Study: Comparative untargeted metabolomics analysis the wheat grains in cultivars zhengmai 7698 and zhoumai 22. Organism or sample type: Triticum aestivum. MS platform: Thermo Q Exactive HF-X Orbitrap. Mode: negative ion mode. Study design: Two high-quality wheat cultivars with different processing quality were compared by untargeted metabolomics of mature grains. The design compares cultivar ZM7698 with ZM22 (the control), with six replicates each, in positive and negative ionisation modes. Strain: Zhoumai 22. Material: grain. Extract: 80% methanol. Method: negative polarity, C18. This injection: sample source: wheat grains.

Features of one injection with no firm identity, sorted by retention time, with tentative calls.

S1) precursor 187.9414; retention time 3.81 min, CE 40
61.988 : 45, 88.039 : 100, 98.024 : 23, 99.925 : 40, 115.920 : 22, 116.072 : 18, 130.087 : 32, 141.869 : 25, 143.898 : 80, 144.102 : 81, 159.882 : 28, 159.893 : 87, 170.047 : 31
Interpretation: Reads as inorganic or metal-containing ion. The spectrum may be mixed.

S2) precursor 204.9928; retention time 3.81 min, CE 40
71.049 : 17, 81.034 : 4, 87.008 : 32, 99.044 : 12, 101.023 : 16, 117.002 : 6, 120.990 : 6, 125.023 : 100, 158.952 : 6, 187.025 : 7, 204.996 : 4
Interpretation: Formula: undetermined. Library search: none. The spectrum may be mixed.

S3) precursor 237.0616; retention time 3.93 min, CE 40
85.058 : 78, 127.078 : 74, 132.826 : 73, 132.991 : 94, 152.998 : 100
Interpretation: Tentative composition C8H13O8-. The spectrum may be mixed.

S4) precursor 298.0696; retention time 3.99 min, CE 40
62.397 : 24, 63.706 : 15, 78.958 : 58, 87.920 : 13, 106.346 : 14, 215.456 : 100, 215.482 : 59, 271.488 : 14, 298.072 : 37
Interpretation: Composition C9H17NO8P-; not identified further. This scan alone may not settle the call. Some main peaks are unassigned, so the spectrum may be mixed.

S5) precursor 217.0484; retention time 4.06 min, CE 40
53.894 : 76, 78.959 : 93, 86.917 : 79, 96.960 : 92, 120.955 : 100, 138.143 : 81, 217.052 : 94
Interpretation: Tentative composition C6H14ClO6-. Another ion of the same compound would help confirm this. Some main peaks are unassigned, so the spectrum may be mixed. The spectrum may be mixed.

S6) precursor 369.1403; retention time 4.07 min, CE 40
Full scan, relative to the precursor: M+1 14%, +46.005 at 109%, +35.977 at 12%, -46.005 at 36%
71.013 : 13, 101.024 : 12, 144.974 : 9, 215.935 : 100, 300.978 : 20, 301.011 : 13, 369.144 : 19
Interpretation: Tentative composition C14H25O11-. Some main peaks are unassigned, so the spectrum may be mixed.

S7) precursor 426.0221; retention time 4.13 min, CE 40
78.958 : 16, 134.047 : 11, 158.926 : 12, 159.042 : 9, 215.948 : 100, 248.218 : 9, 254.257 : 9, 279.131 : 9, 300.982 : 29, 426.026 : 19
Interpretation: [M-H]- of C10H15N5O10P2; a weak lead is Adenosine 5'-diphosphate, Nc1ncnc2c1ncn2C1OC(COP(=O)(O)OP(=O)(O)O)C(O)C1O or something close to it.
Peak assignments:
  78.958 = O3P-
Chance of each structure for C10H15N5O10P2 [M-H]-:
  Adenosine 5'-diphosphate, Nc1ncnc2c1ncn2C1OC(COP(=O)(O)OP(=O)(O)O)C(O)C1O, p=0.13
  Adenosine 3',5'-diphosphate, Nc1ncnc2c1ncn2C1OC(COP(=O)(O)O)C(OP(=O)(O)O)C1O, p=0.08
  adenosine-2'-5'-diphosphate, Nc1ncnc2c1ncn2C1OC(COP(=O)(O)O)C(O)C1OP(=O)(O)O, p=0.05
  none of these, p=0.74

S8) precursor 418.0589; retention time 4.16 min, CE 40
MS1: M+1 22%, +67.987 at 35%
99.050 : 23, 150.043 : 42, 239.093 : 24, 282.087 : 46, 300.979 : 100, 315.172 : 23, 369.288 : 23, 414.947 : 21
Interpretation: Tentative composition C16H14ClN7O3P-.

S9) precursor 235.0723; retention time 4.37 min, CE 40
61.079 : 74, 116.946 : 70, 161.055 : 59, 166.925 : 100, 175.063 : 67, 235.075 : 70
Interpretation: Tentative composition C11H11N2O4-. The spectrum may be mixed.

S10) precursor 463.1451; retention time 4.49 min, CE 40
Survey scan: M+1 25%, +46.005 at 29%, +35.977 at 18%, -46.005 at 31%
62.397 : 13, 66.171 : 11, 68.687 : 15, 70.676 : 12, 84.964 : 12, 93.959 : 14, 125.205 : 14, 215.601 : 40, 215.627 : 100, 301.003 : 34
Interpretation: Composition C19H27O13-; not identified further. This scan alone may not settle the call. Some main peaks are unassigned, so the spectrum may be mixed.

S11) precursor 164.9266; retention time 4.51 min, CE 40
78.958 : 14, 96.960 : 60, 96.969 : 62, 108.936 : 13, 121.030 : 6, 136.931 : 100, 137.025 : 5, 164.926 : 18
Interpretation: Reads as inorganic or metal-containing ion. The spectrum may be mixed.

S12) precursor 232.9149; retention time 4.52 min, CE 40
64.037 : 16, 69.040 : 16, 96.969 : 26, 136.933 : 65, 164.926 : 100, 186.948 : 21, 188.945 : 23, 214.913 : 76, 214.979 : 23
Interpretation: Reads as inorganic or metal-containing ion. The spectrum may be mixed.

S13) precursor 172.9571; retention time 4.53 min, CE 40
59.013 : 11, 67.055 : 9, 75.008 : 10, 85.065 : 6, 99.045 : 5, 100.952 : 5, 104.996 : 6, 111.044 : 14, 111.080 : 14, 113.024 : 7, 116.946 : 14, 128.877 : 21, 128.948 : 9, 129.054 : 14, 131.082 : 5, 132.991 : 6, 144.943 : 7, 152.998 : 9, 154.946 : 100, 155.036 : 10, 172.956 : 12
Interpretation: Reads as inorganic or metal-containing ion. This scan alone may not settle the call. The spectrum may be mixed.

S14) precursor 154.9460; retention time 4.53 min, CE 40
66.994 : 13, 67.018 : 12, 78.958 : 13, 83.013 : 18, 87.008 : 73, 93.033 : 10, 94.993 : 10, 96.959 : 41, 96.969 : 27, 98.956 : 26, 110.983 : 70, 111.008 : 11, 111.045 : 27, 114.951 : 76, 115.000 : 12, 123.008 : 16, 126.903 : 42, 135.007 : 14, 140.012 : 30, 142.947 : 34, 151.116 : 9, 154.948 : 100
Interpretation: Formula: undetermined. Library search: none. The spectrum may be mixed.

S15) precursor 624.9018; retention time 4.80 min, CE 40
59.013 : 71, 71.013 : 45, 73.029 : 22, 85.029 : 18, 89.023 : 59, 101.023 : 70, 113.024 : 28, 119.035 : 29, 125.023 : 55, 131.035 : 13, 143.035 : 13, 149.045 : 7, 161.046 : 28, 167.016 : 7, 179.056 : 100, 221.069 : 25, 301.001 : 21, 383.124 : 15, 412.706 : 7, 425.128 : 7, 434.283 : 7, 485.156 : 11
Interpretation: Formula: undetermined. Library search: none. The spectrum may be mixed.

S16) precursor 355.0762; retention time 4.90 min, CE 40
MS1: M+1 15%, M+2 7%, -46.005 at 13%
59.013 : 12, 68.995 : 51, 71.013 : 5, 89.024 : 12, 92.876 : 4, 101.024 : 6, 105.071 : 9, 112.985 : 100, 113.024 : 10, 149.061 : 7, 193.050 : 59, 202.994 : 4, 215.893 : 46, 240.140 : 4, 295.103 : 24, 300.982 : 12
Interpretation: Tentative composition C12H14F3N2O7-. Another ion of the same compound would help confirm this.
Peak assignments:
  149.061 = C6H10FO3-
  112.985 = C2F3O2-
  101.024 = C4H5O3-
  89.024 = C3H5O3-
  71.013 = C3H3O2-
  68.995 = CF3-
  59.013 = C2H3O2-

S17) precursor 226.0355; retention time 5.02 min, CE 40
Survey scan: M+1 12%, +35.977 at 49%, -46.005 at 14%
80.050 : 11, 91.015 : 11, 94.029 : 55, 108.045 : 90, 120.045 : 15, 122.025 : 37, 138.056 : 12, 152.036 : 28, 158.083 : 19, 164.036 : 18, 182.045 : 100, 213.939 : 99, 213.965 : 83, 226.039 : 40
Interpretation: Composition C9H8NO6-; not identified further.

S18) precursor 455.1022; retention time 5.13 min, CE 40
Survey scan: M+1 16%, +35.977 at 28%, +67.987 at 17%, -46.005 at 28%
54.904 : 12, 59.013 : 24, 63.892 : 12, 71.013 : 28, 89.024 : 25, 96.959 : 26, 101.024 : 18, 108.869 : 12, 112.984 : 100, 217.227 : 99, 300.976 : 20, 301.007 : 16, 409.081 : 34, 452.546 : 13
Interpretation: Formula: undetermined. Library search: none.

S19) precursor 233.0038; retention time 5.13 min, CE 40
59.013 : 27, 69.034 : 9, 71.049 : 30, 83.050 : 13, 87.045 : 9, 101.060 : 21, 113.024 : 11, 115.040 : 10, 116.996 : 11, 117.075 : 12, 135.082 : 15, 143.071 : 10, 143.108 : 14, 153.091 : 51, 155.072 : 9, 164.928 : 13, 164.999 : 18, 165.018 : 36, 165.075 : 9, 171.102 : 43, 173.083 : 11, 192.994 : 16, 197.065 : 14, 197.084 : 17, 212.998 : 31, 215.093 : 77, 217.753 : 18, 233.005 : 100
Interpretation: Formula: undetermined. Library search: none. The spectrum may be mixed.
